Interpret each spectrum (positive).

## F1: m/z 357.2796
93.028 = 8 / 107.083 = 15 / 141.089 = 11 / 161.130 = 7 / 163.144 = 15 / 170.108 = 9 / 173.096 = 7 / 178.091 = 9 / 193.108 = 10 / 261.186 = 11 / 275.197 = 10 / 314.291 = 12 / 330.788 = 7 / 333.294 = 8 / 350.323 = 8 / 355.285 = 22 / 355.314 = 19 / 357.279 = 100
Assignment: Ion formula probably C24H37O2+. May be an in-source fragment. tR 5.8 min.

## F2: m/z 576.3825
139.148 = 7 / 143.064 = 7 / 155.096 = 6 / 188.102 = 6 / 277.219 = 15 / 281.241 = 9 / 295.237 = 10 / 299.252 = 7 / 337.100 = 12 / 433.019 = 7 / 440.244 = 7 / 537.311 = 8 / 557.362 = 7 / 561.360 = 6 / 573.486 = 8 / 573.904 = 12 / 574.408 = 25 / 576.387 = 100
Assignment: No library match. Formula: undetermined. Fragments with one fitting formula: 139.148 C10H19+. tR 5.9 min.

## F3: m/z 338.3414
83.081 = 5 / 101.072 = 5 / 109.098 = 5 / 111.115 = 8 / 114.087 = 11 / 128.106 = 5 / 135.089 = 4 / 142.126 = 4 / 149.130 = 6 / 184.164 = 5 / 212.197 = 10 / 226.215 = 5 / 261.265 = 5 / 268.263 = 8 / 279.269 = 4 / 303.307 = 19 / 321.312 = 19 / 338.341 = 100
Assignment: Ion formula probably C22H44NO+. tR 5.9 min.

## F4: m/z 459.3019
138.132 = 7 / 147.049 = 7 / 152.999 = 8 / 153.084 = 8 / 232.214 = 8 / 235.053 = 35 / 291.111 = 58 "C18H15N2O2+" / 292.114 = 22 / 341.292 = 8 / 347.177 = 100 "C22H23N2O2+" / 348.178 = 50 / 372.913 = 8 / 403.236 = 62 "C26H31N2O2+" / 404.261 = 8 "C27H34NO2+" / 413.352 = 7 / 439.301 = 8 / 439.359 = 16 / 457.376 = 10
Assignment: Ion formula probably C30H39N2O2+. This scan alone may not settle the call. Confidence 0.80. tR 6.0 min.

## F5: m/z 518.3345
162.899 = 10 / 174.080 = 9 / 235.044 = 13 / 264.093 = 8 / 291.112 = 21 "C16H20O3P+" / 340.016 = 8 / 347.179 = 57 "C20H28O3P+" / 348.187 = 12 / 391.309 = 8 / 403.239 = 73 "C24H36O3P+" / 404.241 = 30 / 423.352 = 8 / 459.302 = 100 "C28H44O3P+" / 460.314 = 50 / 461.315 = 21 / 481.288 = 13 / 484.830 = 8 / 516.387 = 9
Assignment: Ion formula probably C30H49NO4P+. This scan alone may not settle the call. Confidence 0.70. tR 6.0 min.
Chance of each structure for C30H45O4P [M+NH4]+: CC(=O)OP(Oc1ccc(C(C)(C)C)cc1C(C)(C)C)Oc1ccc(C(C)(C)C)cc1C(C)(C)C (in silico) 12% | something else 88%

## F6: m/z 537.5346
253.262 = 3 / 271.271 = 3 / 281.294 = 17 "C18H37N2+" / 282.278 = 100 "C18H36NO+" / 283.281 = 16 / 299.304 = 44 "C18H39N2O+" / 300.308 = 14 / 301.317 = 5 / 310.323 = 3 / 337.099 = 2 / 353.805 = 2 / 363.172 = 3 / 408.806 = 3 / 489.801 = 4 / 519.520 = 3 / 534.339 = 3 / 535.393 = 5 / 537.537 = 69 "C34H69N2O2+ (precursor)"
Assignment: [M+H]+ of C34H68N2O2; a weak lead is N-[2-(hexadecanoylamino)ethyl]hexadecanamide, CCCCCCCCCCCCCCCC(=O)NCCNC(=O)CCCCCCCCCCCCCCC or something close to it. Confidence 0.65. tR 6.0 min.
Chance of each structure for C34H68N2O2 [M+H]+: N-[2-(hexadecanoylamino)ethyl]hexadecanamide, CCCCCCCCCCCCCCCC(=O)NCCNC(=O)CCCCCCCCCCCCCCC 65% | something else 35%

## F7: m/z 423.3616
121.098 = 10 / 133.096 = 7 / 147.114 = 7 / 163.145 = 6 / 175.148 = 6 "C13H19+" / 177.163 = 7 "C13H21+" / 191.178 = 9 "C14H23+" / 201.161 = 8 / 205.157 = 6 "C14H21O+" / 205.193 = 15 "C15H25+" / 217.192 = 15 "C16H25+" / 219.173 = 20 "C15H23O+" / 231.210 = 9 "C17H27+" / 285.223 = 7 "C20H29O+" / 327.268 = 66 "C23H35O+" / 328.275 = 10 / 339.267 = 22 "C24H35O+" / 423.362 = 100 "C30H47O+ (precursor)"
Assignment: Ion C30H47O+, likely [M+H]+ of C30H46O; structure open. Confidence 0.83. tR 6.0 min.

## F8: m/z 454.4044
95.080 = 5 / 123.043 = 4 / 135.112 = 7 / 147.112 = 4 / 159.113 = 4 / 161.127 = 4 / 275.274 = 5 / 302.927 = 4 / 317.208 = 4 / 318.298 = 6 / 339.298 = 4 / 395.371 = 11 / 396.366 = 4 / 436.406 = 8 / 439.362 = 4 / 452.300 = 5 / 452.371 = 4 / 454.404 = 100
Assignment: Ion formula probably C31H52NO+. Another ion of the same compound would help confirm this. tR 6.0 min.

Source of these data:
Species: Homo sapiens
MS platform: maXis
This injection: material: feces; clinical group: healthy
Dataset: DrugMetabolism
MassIVE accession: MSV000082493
